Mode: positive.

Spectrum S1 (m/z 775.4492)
69.0703 8 C5H9+
81.0702 16 C6H9+
83.0857 12 C6H11+
85.0286 24 C4H5O2+
85.0649 11 C5H9O+
99.0809 14 C6H11O+
109.1016 9 C8H13+
113.0963 22 C7H13O+
133.1012 8 C10H13+
139.0762 9 C8H11O2+
157.1022 8 C12H13+
213.1635 57 C16H21+
227.1793 16 C17H23+
231.1390 10 C15H19O2+
255.1748 12 C18H23O+
273.1851 100 C18H25O2+
291.1963 45 C18H27O3+
397.3104 21 C27H41O2+
415.3225 46 C27H43O3+
433.3320 18 C27H45O4+
633.1846 9
642.9266 8
Tentative composition C39H67O15+. Retention time: 451 s.

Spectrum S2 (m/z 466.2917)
55.0185 4 C3H3O+
55.0550 3 C4H7+
67.0546 3 C5H7+
69.0703 7 C5H9+
69.9495 3
95.0605 4 C5H7N2+
110.0714 51 C5H8N3+
114.8883 3
136.0625 4
156.0771 17 C6H10N3O2+
158.8618 3
288.8176 4
349.2259 3
420.2889 21
466.2922 100 C24H40N3O6+ (precursor)
Tentative composition C24H40N3O6+. Retention time: 377 s.

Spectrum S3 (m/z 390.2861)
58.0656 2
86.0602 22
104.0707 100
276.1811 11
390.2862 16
Ranked ion formulas (unconfirmed): C20H40NO6+ (96% of fragment height). Under C20H40NO6+: assigned ions: 276.1811 C13H26NO5+, 104.0707 C4H10NO2+, 86.0602 C4H8NO+. Retention time: 371 s.

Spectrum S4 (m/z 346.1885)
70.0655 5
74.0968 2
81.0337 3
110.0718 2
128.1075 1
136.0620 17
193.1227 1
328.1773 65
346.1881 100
Ranked ion formulas (unconfirmed): C17H24N5O3+ (91% of fragment height). The first would be C17H23N5O3 as [M+H]+. Under C17H24N5O3+: fragments: 328.1773 C17H22N5O2+, 136.0620 C5H6N5+, 81.0337 C5H5O+, 70.0655 C4H8N+. Losses from the precursor: H2O to 328.1773. Retention time: 304 s.

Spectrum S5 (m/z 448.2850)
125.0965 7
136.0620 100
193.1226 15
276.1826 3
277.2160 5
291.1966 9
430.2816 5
By mass alone: 136.0620 C5H6N5+, 125.0965 C8H13O+. Possible markers: 136.0620 (protonated adenine). Retention time: 452 s.

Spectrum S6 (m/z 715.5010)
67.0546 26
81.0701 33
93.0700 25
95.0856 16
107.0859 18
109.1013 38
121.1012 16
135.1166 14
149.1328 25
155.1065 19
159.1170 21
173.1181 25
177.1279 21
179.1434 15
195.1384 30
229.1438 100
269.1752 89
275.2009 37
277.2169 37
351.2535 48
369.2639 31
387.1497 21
Ranked ion formulas (unconfirmed): C39H71O11+ (96% of fragment height); C40H67N4O7+ (100% of fragment height); C38H72N2O8P+ (100% of fragment height). By mass alone: 173.1181 C9H17O3+, 159.1170 C12H15+, 155.1065 C9H15O2+, 149.1328 C11H17+, 135.1166 C10H15+, 109.1013 C8H13+, 107.0859 C8H11+, 95.0856 C7H11+, 93.0700 C7H9+, 81.0701 C6H9+, 67.0546 C5H7+. Retention time: 464 s.

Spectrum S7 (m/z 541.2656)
85.0284 11 C4H5O2+
85.0651 25 C5H9O+
107.0855 10 C8H11+
109.1012 16 C8H13+
119.0857 10 C9H11+
121.1013 22
123.1170 7 C9H15+
133.1012 8 C10H13+
137.0965 19 C9H13O+
145.1020 8 C11H13+
149.0964 12 C10H13O+
153.0912 10 C9H13O2+
161.1323 8 C12H17+
173.1333 18 C13H17+
191.1433 14 C13H19O+
201.1280 10 C14H17O+
217.1598 7 C15H21O+
219.1366 9
247.2064 8 C17H27O+
257.1905 20 C18H25O+
275.2010 100 C18H27O2+
293.2118 56 C18H29O3+
Likely formula C27H40O11 ([M+H]+, ion C27H41O11+). Retention time: 456 s.

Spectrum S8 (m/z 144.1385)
56.9654 1
57.0705 5 C4H9+ (C4H9NO lost)
58.0657 1 C3H8N+ (C5H10O lost)
70.0129 1
70.0656 1 C4H8N+ (C4H10O lost)
72.0812 10 C4H10N+ (C4H8O lost)
74.0604 5 C3H8NO+ (C5H10 lost)
74.0968 2 C4H12N+ (C4H6O lost)
79.0183 3
84.0446 11
86.0967 1 C5H12N+ (C3H6O lost)
88.0232 1
88.0759 15 C4H10NO+ (C4H8 lost)
98.0601 2
98.0967 4 C6H12N+ (C2H6O lost)
100.1123 6 C6H14N+ (C2H4O lost)
101.1155 2
102.0915 6 C5H12NO+ (C3H6 lost)
114.1153 2
115.1188 4
116.1072 1 C6H14NO+ (C2H4 lost)
144.1385 100 C8H18NO+ (precursor)
Likely formula C8H17NO ([M+H]+, ion C8H18NO+). Retention time: 433 s.

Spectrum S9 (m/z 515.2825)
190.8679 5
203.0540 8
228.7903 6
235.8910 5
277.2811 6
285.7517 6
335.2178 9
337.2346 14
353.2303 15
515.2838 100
Tentative composition C24H44NaO10+. Retention time: 431 s.

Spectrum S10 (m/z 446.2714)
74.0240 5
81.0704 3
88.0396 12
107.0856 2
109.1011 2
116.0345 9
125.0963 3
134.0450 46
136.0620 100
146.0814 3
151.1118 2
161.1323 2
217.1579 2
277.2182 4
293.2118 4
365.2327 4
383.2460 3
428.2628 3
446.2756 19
By mass alone: 136.0620 C5H6N5+, 116.0345 C4H6NO3+, 88.0396 C3H6NO2+, 74.0240 C2H4NO2+. Possible markers: 136.0620 (protonated adenine). Retention time: 424 s.

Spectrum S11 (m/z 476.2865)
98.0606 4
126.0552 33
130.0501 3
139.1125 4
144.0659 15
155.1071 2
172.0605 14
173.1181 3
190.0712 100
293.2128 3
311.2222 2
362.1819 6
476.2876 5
By mass alone: 144.0659 C6H10NO3+, 126.0552 C6H8NO2+. Retention time: 423 s.

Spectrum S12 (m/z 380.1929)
70.0657 2
81.0337 3
152.0569 100 C5H6N5O+
211.1326 2
362.1835 14 C17H24N5O4+ (H2O lost)
380.1935 16 C17H26N5O5+ (precursor)
Tentative composition C17H26N5O5+. Retention time: 328 s.

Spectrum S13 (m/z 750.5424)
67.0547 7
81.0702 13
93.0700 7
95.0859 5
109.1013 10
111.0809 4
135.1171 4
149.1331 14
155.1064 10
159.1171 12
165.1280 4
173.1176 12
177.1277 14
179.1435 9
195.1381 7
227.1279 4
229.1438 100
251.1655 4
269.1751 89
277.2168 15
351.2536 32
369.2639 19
Ranked ion formulas (unconfirmed): C43H77NO7P+ (100% of fragment height). By mass alone: 173.1176 C9H17O3+, 159.1171 C12H15+, 149.1331 C11H17+, 109.1013 C8H13+, 93.0700 C7H9+, 81.0702 C6H9+, 67.0547 C5H7+. Retention time: 465 s.

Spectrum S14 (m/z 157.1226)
55.0548 29 C4H7+ (C5H10O2 lost)
56.9654 6
57.0340 4
57.0705 7 C4H9+ (C5H8O2 lost)
67.0547 10 C5H7+ (C4H10O2 lost)
69.0703 72 C5H9+ (C4H8O2 lost)
74.9379 20
79.0546 10 C6H7+ (C3H10O2 lost)
81.0702 39 C6H9+ (C3H8O2 lost)
83.0494 9 C5H7O+ (C4H10O lost)
92.9483 7
93.0700 34 C7H9+ (C2H8O2 lost)
95.0857 24 C7H11+ (C2H6O2 lost)
97.0649 20 C6H9O+ (C3H8O lost)
97.1013 44 C7H13+ (C2H4O2 lost)
99.0805 3
111.1169 13 C8H15+ (CH2O2 lost)
115.9642 100
121.1013 47
133.9747 14
139.1119 47 C9H15O+ (H2O lost)
157.1227 3 C9H17O2+ (precursor)
Likely formula C9H16O2 ([M+H]+, ion C9H17O2+). Retention time: 399 s.
Ranked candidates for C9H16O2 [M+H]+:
Delta-nonalactone, CCCCC1CCCC(=O)O1, p=10%
Allyl hexanoate, C=CCOC(=O)CCCCC, p=8%
Hept-trans-2-en-1-yl acetate, CCCCC=CCOC(C)=O, p=6%
8-ethyloxocan-2-one, CCC1CCCCCC(=O)O1, p=6%
-Nonanolactone, CCCCCC1CCC(=O)O1, p=5%
none of these, p=65%

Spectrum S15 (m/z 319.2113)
55.0548 11 C4H7+
57.0341 14 C3H5O+
69.0701 12 C5H9+
79.0545 22 C6H7+
81.0701 100 C6H9+
83.0856 15 C6H11+
93.0700 31 C7H9+
95.0856 55 C7H11+
97.0649 18 C6H9O+
97.1011 16 C7H13+
99.0805 9 C6H11O+
107.0858 9 C8H11+
121.1014 50
125.0962 17 C8H13O+ (C8H18O5 lost)
127.0756 48 C7H11O2+ (C9H20O4 lost)
139.1117 55 C9H15O+ (C7H16O5 lost)
141.0910 9 C8H13O2+ (C8H18O4 lost)
145.0860 35 C7H13O3+ (C9H18O3 lost)
157.1225 34 C9H17O2+ (C7H14O4 lost)
175.1329 33 C9H19O3+ (C7H12O3 lost)
265.1797 16 C16H25O3+ (3 H2O lost)
283.1903 9 C16H27O4+ (2 H2O lost)
Tentative composition C16H31O6+. Retention time: 357 s.

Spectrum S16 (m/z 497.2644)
119.0737 2
120.0812 8 C8H10N+
151.9529 2
184.0736 4
268.1700 4 C18H22NO+
286.1802 47 C18H24NO2+
297.8609 3
304.1910 100 C18H26NO3+ (C10H11NO3 lost)
497.2661 12 C28H37N2O6+ (precursor)
Tentative composition C28H37N2O6+. Retention time: 411 s.

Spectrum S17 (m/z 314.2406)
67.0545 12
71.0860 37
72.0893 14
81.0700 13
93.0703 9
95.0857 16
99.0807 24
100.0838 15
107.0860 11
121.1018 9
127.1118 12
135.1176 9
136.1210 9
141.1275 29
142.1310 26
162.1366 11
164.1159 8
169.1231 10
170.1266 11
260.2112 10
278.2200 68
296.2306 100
Tentative composition C18H33O4+. The selected precursor is its M+1 isotope peak. Retention time: 477 s.

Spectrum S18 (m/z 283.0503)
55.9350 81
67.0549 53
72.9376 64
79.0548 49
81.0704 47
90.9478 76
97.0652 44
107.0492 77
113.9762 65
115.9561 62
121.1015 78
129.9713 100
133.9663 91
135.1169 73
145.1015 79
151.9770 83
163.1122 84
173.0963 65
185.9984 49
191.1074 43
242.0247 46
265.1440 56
By mass alone: 97.0652 C6H9O+, 81.0704 C6H9+, 79.0548 C6H7+, 67.0549 C5H7+. Retention time: 347 s.

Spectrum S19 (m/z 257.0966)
67.0546 3
71.0859 4 C5H11+ (C6H6N2O3S lost)
81.0702 5 C6H9+ (C5H8N2O3S lost)
82.0292 7 C4H4NO+ (C7H13NO2S lost)
91.0545 2
95.0856 4 C7H11+ (C4H6N2O3S lost)
100.0395 23 C4H6NO2+ (C7H11NOS lost)
119.0853 2
137.1328 2
141.0119 95 C5H5N2OS+ (C6H12O2 lost)
143.0835 2
145.1017 2
168.0891 4
169.0070 42 C6H5N2O2S+ (C5H12O lost)
171.1178 2
187.0175 31 C6H7N2O3S+ (C5H10 lost)
211.0903 37 C10H15N2OS+ (CH2O2 lost)
211.1455 4
225.1123 3
239.0854 53 C11H15N2O2S+ (H2O lost)
239.1272 24
257.0962 100 C11H17N2O3S+ (precursor)
Tentative composition C11H17N2O3S+. Retention time: 434 s.

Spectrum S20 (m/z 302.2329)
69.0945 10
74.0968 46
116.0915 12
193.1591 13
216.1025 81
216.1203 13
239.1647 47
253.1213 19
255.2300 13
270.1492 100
Tentative composition C16H32NO4+. Retention time: 454 s.

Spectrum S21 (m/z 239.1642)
67.0547 34 C5H7+ (C9H16O3 lost)
69.0703 45 C5H9+ (C9H14O3 lost)
71.0496 26 C4H7O+ (C10H16O2 lost)
81.0701 35 C6H9+ (C8H14O3 lost)
87.0443 23 C4H7O2+ (C10H16O lost)
93.0701 31 C7H9+ (C7H14O3 lost)
95.0856 46 C7H11+ (C7H12O3 lost)
97.0649 32 C6H9O+ (C8H14O2 lost)
105.0337 98 C7H5O+ (C7H18O2 lost)
105.0700 27 C8H9+ (C6H14O3 lost)
109.1014 29 C8H13+ (C6H10O3 lost)
113.0599 24 C6H9O2+ (C8H14O lost)
119.0857 73 C9H11+ (C5H12O3 lost)
133.1010 36 C10H13+ (C4H10O3 lost)
147.1168 26 C11H15+ (C3H8O3 lost)
161.1328 42 C12H17+ (C2H6O3 lost)
163.0756 100
175.1485 70 C13H19+ (CH2O2 + H2O lost)
193.1589 62 C13H21O+ (CH2O2 lost)
203.1426 38 C14H19O+ (2 H2O lost)
221.1537 70 C14H21O2+ (H2O lost)
239.1637 56 C14H23O3+ (precursor)
Likely formula C14H22O3 ([M+H]+, ion C14H23O3+). Retention time: 450 s.

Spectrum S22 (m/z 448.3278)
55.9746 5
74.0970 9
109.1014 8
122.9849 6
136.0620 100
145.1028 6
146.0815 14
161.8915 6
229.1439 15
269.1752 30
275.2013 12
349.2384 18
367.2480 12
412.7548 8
By mass alone: 146.0815 C6H12NO3+, 136.0620 C5H6N5+, 109.1014 C8H13+, 74.0970 C4H12N+. Possible markers: 136.0620 (protonated adenine). Retention time: 440 s.

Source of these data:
MS platform: Q Exactive
Material: Tomato
Method: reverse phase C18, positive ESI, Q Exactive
Extract: methanol-water 1:1
Study: Burger ingredients common human diet
